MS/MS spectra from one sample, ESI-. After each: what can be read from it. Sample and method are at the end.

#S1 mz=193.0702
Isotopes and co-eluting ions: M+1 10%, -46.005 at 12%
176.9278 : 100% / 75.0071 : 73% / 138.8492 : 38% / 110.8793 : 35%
Ion formula probably C7H13O6-. This scan alone may not settle the call. Much of the strong signal is not assigned to this ion. Observed at 4.8 min. Energy setting: 35.

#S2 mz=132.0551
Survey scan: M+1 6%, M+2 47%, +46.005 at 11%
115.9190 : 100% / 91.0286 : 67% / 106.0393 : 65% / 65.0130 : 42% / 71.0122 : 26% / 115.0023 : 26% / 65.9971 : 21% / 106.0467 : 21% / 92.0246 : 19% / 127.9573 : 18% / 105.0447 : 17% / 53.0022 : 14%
Losses from the precursor: HCN to 105.0447. Small ions: 92.0246 C4H2N3-. Observed at 19.0 min. Energy setting: 35.

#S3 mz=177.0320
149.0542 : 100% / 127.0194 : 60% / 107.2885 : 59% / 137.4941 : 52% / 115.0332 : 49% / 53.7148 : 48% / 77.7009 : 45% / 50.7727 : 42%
Ion formula probably C5H9N2O3S-. This scan alone may not settle the call. Much of the strong signal is not assigned to this ion. The spectrum may be mixed. Observed at 3.9 min. Energy setting: 35.

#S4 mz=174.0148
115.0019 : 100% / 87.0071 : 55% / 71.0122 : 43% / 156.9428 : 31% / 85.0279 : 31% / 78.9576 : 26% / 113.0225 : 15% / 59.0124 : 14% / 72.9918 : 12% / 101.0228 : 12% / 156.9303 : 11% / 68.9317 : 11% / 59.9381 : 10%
Tentative formulas, best first: C4H4N3O5- 0.87. Top candidate: [M-H]- of C4H5N3O5. Observed at 8.0 min. Energy setting: 35.

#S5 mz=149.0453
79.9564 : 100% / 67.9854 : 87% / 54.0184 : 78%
Ion formula probably C5H9O5-. The spectrum may be mixed. Observed at 10.8 min. Energy setting: 35.

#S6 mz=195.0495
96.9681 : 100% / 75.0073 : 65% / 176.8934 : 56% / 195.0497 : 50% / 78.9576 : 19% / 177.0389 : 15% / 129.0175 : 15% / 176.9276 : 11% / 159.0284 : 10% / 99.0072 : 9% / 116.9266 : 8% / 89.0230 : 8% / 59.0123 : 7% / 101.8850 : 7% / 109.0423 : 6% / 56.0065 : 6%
Ion formula C6H11O7-; adduct and structure open. This scan alone may not settle the call. The spectrum may be mixed. Observed at 9.0 min. Energy setting: 35.

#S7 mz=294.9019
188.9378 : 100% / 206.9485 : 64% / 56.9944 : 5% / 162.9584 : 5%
Reads as inorganic or metal-containing ion. Estimated probability 0.80. Observed at 3.5 min. Energy setting: 35.

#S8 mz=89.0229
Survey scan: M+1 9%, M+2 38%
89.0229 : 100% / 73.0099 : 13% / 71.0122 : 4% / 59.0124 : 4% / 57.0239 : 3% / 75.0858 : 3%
Losses from the precursor: H2O to 71.0122, CH2O to 59.0124. Observed at 12.9 min. Energy setting: 35.

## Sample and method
Sample origin: Mus musculus
MS platform: Thermo Q Exactive Orbitrap
Method: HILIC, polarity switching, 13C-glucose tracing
Genotype: wild type
Material: placenta
Run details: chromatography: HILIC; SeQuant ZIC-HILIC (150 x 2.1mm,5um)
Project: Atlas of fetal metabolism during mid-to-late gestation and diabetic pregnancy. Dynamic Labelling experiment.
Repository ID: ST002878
